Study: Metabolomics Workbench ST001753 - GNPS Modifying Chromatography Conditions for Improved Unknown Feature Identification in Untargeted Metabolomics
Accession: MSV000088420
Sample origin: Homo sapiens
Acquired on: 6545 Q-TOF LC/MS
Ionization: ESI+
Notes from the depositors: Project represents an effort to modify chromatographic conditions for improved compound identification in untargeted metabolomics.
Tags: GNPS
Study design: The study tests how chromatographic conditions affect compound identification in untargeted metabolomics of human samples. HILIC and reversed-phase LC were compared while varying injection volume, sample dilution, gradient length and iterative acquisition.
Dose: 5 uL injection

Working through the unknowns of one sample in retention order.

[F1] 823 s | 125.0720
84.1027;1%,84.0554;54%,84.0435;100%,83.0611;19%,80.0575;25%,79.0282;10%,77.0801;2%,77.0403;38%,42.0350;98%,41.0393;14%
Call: Precursor loses C2H2O to 83.0611. Small ions: 83.0611 C4H7N2+, 42.0350 C2H4N+, 41.0393 C3H5+.

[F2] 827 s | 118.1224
118.1220;9% <precursor>,100.1108;20% <C6H14N+ (loss of H2O)>,90.0454;1%,88.0763;2%,74.0956;13% <C4H12N+ (loss of C2H4O)>,72.0810;31% <C4H10N+ (loss of C2H6O)>,70.0637;1%,65.0380;2%,59.0733;100%,58.0653;77% <C3H8N+ (loss of C3H8O)>,46.0655;5% <C2H8N+ (loss of C4H8O)>,45.0338;11% <C2H5O+ (loss of C4H11N)>,44.0500;44% <C2H6N+ (loss of C4H10O)>,42.0340;2%
Call: Likely N,N-Diethylethanolamine, CCN(CC)CCO (C6H15NO, [M+H]+). Class: Organonitrogen compounds.
Structure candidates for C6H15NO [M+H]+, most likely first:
N,N-Diethylethanolamine, CCN(CC)CCO 80%
other 20%

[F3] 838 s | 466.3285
466.3295;51% <precursor>,448.3209;35% <C23H47NO5P+ (loss of H2O)>,393.0871;6%,313.3278;7%,312.3257;35% <C20H42NO+ (loss of C3H7O5P)>,311.1045;6%,295.3170;17%,294.3138;100% <C20H40N+ (loss of C3H9O6P)>,125.1335;13%,121.0998;21% <C9H13+>,97.0628;11%,83.0859;10% <C6H11+>,45.0446;7%,44.0501;89% <C2H6N+>
Call: Likely the lipid LPE O-18:1 (C23H48NO6P, [M+H]+).

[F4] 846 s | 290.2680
290.2695;100% <precursor>,242.2469;43% <C15H32NO+ (loss of CH4O2)>,199.0532;4%,118.0845;14%,104.0689;5%,100.0734;11%,88.0749;7% <C4H10NO+>,83.0627;4%,74.0585;4%,58.0660;13% <C3H8N+>,57.0706;6% <C4H9+>,45.0343;6% <C2H5O+>,43.0534;4% <C3H7+>,40.0154;3%
Call: Tentative composition C16H36NO3+.

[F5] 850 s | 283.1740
222.1120;5%,177.1113;7% <C8H17O4+ (loss of C4H10O3)>,177.0894;9%,155.1061;7% <C9H15O2+ (loss of C3H12O5)>,135.1170;7% <C10H15+ (loss of C2H12O7)>,133.0835;1%,107.0827;6%,89.0594;69% <C4H9O2+ (loss of C8H18O5)>,45.0717;2%,45.0343;100% <C2H5O+>,44.0474;3%,42.0340;10%
Call: [M+H]+ of C12H26O7; best candidate, uncertain: Hexaethylene glycol, OCCOCCOCCOCCOCCOCCO. Class: Organooxygen compounds.
Structure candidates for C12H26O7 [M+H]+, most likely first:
Hexaethylene glycol, OCCOCCOCCOCCOCCOCCO 68%
other 32%

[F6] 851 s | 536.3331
519.3245;11%,519.2504;3%,518.3227;100% <C26H49NO7P+ (loss of H2O)>,500.3084;13%,335.2481;3%,281.0498;8%,258.1012;4%,184.0726;44% <C5H15NO4P+>,147.0637;4%,124.9985;3%,105.1083;7%,104.1066;59% <C5H14NO+>,86.0955;5% <C5H12N+>,73.0469;11%
Call: Likely formula C26H50NO8P ([M+H]+, ion C26H51NO8P+).

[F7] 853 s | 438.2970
438.2941;75% <precursor>,420.2862;35% <C21H43NO5P+ (loss of H2O)>,364.2571;27%,284.2917;87%,266.2837;100% <C18H36N+ (loss of C3H9O6P)>,239.1443;21% <C17H19O+ (loss of C4H26NO5P)>,224.0629;15%,193.1169;19%,133.0850;27%,89.0599;46%,87.0557;17%,83.0866;19% <C6H11+>,45.0344;23% <C2H5O+>,44.0495;57% <C2H6N+>
Call: Likely the lipid LPE O-16:1 (C21H44NO6P, [M+H]+).

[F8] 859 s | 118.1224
118.1222;29% <precursor>,100.1124;58% <C6H14N+ (loss of H2O)>,91.0537;4%,74.0966;19% <C4H12N+ (loss of C2H4O)>,72.0811;52% <C4H10N+ (loss of C2H6O)>,70.0634;1%,59.0733;100%,58.0654;84% <C3H8N+ (loss of C3H8O)>,46.0661;5% <C2H8N+ (loss of C4H8O)>,45.0343;38% <C2H5O+ (loss of C4H11N)>,44.0498;74% <C2H6N+ (loss of C4H10O)>
Call: Likely N,N-Diethylethanolamine, CCN(CC)CCO (C6H15NO, [M+H]+). Class: Organonitrogen compounds.
Structure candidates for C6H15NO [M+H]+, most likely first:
N,N-Diethylethanolamine, CCN(CC)CCO 80%
other 20%
